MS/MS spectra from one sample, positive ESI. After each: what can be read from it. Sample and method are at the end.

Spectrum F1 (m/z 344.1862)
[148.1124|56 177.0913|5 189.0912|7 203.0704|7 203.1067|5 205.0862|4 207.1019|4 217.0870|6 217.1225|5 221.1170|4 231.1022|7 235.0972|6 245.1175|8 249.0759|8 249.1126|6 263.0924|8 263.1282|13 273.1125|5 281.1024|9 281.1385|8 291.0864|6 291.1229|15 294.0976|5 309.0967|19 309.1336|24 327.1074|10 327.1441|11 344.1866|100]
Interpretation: Best ion formula, uncertain: C20H26NO4+. It comes off at 254 s.

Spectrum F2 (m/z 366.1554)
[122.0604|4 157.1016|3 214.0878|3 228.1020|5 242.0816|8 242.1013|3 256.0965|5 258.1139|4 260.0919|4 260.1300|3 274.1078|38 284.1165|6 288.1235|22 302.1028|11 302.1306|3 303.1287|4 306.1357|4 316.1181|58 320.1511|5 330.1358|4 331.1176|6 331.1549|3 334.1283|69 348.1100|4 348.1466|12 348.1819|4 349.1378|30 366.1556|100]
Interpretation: Likely formula C18H23NO7 ([M+H]+, ion C18H24NO7+). It comes off at 254 s.
Assigned peaks: 366.1556 = precursor; 334.1283 = C17H20NO6+; 331.1176 = C18H19O6+; 320.1511 = C17H22NO5+; 316.1181 = C17H18NO5+; 302.1028 = C16H16NO5+; 288.1235 = C16H18NO4+; 274.1078 = C15H16NO4+; 260.0919 = C14H14NO4+; 258.1139 = C15H16NO3+; 256.0965 = C15H14NO3+; 228.1020 = C14H14NO2+; 157.1016 = C12H13+; 122.0604 = C7H8NO+

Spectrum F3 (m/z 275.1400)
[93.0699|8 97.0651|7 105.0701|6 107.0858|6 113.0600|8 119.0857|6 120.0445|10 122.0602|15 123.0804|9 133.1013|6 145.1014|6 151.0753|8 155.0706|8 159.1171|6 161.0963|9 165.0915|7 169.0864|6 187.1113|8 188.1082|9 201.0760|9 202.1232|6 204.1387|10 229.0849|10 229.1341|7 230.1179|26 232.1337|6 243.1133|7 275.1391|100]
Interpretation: The ion is C15H19N2O3+. This scan alone may not settle the call. It comes off at 256 s.
Assigned peaks: 275.1391 = precursor; 243.1133 = C14H15N2O2+; 232.1337 = C14H18NO2+; 230.1179 = C14H16NO2+; 229.1341 = C14H17N2O+; 204.1387 = C13H18NO+; 202.1232 = C13H16NO+; 188.1082 = C12H14NO+; 187.1113 = C13H15O+; 169.0864 = C9H13O3+; 165.0915 = C10H13O2+; 161.0963 = C11H13O+; 159.1171 = C12H15+; 155.0706 = C8H11O3+; 151.0753 = C9H11O2+; 145.1014 = C11H13+; 133.1013 = C10H13+; 123.0804 = C8H11O+; 122.0602 = C7H8NO+; 120.0445 = C7H6NO+; 119.0857 = C9H11+; 113.0600 = C6H9O2+; 107.0858 = C8H11+; 105.0701 = C8H9+; 97.0651 = C6H9O+; 93.0699 = C7H9+

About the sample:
Source given for the study: environmental samples
Acquired on: Q Exactive
Study design: Untargeted LC-MS/MS of solid-phase extracted dissolved organic matter from coral reef waters around Moorea. Samples include reef and mesocosm incubation waters with corals and algae, plus process blanks.
Sample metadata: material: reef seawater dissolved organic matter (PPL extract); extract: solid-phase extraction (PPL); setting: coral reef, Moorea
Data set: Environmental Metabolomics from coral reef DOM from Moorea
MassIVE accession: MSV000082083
